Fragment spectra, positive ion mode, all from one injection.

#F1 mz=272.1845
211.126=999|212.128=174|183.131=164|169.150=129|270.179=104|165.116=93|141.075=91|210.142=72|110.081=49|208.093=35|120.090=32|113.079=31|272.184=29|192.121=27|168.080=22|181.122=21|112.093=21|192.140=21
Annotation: Best ion formula, uncertain: C14H26NO4+. Much of the strong signal is not assigned to this ion. Retention 3.0 min.

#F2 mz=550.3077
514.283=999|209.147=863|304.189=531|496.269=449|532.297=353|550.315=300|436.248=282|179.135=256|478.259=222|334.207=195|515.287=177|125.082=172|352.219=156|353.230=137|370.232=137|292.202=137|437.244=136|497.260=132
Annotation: Losses from the precursor: H2O to 532.297, 2 H2O to 514.283. No confident formula. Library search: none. Retention 3.8 min.

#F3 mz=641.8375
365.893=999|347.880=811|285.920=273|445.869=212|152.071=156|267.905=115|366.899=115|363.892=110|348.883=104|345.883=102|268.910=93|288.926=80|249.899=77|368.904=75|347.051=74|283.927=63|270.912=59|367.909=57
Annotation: Reads as inorganic or metal-containing ion. (p = 0.80). Retention 4.2 min.

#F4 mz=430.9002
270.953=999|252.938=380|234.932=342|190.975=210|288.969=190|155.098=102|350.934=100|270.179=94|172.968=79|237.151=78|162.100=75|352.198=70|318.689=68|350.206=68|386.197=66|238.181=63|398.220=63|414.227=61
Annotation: Reads as inorganic or metal-containing ion. This scan alone may not settle the call. (p = 0.66). Retention 5.0 min.

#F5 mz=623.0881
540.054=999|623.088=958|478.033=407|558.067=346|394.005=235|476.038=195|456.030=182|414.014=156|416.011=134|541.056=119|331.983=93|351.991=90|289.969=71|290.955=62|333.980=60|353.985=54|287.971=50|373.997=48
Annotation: Candidate ion formulas, none certain: C18H29N2O18P2+ 0.08. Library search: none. Retention 10.1 min.

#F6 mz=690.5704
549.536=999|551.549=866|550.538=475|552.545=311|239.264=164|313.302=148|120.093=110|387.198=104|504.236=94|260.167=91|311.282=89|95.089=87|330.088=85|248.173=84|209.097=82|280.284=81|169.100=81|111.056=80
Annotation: By mass alone: 111.056 C5H7N2O+. No confident formula. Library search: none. Retention 10.2 min.

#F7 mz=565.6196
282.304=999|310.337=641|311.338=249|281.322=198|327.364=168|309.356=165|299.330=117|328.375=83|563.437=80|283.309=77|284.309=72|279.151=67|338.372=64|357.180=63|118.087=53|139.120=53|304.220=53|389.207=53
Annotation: By mass alone: 118.087 C5H12NO2+. No confident formula. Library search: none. Retention 11.6 min.

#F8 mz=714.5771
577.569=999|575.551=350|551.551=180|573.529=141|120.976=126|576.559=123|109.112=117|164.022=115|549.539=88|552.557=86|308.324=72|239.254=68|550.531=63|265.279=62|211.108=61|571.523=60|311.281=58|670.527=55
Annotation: Candidate ion formulas, none certain: C41H81NO6P+ 0.28. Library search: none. Retention 11.6 min.

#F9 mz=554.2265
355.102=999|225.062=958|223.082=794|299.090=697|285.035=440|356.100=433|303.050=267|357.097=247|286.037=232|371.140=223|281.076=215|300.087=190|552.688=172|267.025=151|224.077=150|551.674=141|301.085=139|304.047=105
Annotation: Candidate ion formulas, none certain: C26H36NO12+ 0.17. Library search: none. Retention 12.0 min.

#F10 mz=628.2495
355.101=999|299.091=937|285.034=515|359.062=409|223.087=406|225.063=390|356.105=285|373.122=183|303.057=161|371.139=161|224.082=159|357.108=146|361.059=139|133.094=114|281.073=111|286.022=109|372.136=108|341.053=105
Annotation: Reads as siloxane background ion. This scan alone may not settle the call. (p = 0.89). Retention 12.3 min.

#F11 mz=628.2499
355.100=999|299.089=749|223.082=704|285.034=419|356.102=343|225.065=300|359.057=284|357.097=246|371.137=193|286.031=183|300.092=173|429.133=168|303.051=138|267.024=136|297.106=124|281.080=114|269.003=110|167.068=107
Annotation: Reads as siloxane background ion. This scan alone may not settle the call. (p = 0.92). Retention 12.4 min.

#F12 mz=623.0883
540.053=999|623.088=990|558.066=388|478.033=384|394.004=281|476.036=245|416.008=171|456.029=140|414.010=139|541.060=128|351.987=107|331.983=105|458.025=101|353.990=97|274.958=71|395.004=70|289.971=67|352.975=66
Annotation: Candidate ion formulas, none certain: C26H23O18+ 0.35. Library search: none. Retention 12.7 min.

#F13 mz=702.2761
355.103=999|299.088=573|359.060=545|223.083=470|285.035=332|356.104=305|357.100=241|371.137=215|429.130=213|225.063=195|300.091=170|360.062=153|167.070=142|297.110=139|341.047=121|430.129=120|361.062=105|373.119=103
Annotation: Reads as siloxane background ion. This scan alone may not settle the call. (p = 0.84). Retention 12.9 min.

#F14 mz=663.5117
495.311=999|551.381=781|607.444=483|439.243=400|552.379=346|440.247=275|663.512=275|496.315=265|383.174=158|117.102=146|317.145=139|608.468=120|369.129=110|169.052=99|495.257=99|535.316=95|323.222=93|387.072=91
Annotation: Losses from the precursor: C4H8 to 607.444. By mass alone: 117.102 C5H13N2O+. No confident formula. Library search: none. Retention 13.4 min.

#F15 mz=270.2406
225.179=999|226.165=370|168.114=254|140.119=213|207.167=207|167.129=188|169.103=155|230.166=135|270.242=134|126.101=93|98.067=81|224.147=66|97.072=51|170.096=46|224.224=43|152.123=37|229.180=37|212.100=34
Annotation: Best ion formula, uncertain: C16H32NO2+. This scan alone may not settle the call. Much of the strong signal is not assigned to this ion. Retention 13.9 min.

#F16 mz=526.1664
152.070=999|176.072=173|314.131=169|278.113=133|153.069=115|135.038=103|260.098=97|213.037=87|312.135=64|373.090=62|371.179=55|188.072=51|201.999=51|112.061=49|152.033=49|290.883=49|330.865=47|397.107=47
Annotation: Candidate ion formulas, none certain: C22H28N3O12+ 0.09. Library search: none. Retention 17.1 min.

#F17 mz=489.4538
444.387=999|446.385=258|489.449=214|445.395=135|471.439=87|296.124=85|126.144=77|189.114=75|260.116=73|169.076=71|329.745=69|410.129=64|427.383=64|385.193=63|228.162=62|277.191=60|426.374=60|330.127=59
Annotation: Candidate ion formulas, none certain: C30H57N4O+ 0.12. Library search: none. Retention 18.6 min.

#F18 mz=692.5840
551.553=999 = C40H71+|550.533=310 = C39H68N+|549.541=302 = C40H69+|552.556=282|239.260=196|282.310=176|351.185=158|137.053=139|553.567=128 = C40H73+|152.071=121 = C8H10NO2+|240.215=89|674.701=89|313.301=86|227.027=85|121.111=83|401.209=83|123.092=82|164.938=81
Annotation: Best ion formula, uncertain: C42H78NO6+. (p = 0.53). Retention 18.7 min.

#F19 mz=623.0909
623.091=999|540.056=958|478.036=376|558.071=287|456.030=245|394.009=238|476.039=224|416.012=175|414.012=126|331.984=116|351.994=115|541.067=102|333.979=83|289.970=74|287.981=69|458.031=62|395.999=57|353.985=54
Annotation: Candidate ion formulas, none certain: C23H27O18S+ 0.08. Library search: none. Retention 19.3 min.

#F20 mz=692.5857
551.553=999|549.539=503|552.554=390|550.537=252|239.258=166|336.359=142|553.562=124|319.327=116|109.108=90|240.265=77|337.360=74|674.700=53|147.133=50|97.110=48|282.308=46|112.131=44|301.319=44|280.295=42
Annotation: Candidate ion formulas, none certain: C42H78NO6+ 0.36. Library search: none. Retention 19.5 min.

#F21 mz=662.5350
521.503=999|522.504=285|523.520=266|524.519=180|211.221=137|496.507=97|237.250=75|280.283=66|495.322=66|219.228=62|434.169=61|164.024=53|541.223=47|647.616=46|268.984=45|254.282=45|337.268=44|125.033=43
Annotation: Candidate ion formulas, none certain: C40H72NO6+ 0.35. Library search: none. Retention 19.6 min.

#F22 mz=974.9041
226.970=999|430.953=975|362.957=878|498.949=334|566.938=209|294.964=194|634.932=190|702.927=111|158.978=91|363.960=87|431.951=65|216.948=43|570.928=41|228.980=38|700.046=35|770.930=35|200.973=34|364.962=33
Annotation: Best ion formula, uncertain: C62H120NO6+. This scan alone may not settle the call. Much of the strong signal is not assigned to this ion. Retention 20.3 min.

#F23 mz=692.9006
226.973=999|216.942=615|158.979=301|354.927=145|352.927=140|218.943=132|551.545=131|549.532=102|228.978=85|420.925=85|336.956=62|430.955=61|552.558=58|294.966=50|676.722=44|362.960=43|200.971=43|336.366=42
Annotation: Reads as inorganic or metal-containing ion. This scan alone may not settle the call. (p = 0.69). Retention 20.3 min.

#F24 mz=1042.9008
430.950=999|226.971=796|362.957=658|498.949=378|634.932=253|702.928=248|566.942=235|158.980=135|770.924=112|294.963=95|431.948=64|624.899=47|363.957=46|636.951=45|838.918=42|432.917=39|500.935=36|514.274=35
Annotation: Best ion formula, uncertain: C63H121NNaO8+. This ion alone may not settle the call. Much of the strong signal is not assigned to this ion. Retention 20.3 min.

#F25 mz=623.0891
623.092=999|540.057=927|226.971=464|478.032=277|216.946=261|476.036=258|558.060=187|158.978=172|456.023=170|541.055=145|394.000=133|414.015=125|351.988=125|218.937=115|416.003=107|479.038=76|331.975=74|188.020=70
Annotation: Candidate ion formulas, none certain: C18H29N2O18P2+ 0.16. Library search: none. Retention 20.4 min.

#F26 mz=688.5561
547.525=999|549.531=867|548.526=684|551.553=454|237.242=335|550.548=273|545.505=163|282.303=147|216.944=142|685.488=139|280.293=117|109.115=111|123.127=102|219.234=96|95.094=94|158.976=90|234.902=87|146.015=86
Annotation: Reads as inorganic or metal-containing ion. This scan alone may not settle the call. (p = 0.65). Retention 20.4 min.

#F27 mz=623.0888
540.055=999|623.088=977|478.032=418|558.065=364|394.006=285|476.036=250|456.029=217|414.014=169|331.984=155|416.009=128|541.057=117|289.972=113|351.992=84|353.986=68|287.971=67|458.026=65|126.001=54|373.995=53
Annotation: Candidate ion formulas, none certain: C18H29N2O18P2+ 0.17. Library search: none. Retention 20.7 min.

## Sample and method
Species named by the depositors: Colostethus panamansis
Instrument: maXis
Sample metadata: setting: dorsal skin; medium: R2A broth; extract: ethyl acetate
Data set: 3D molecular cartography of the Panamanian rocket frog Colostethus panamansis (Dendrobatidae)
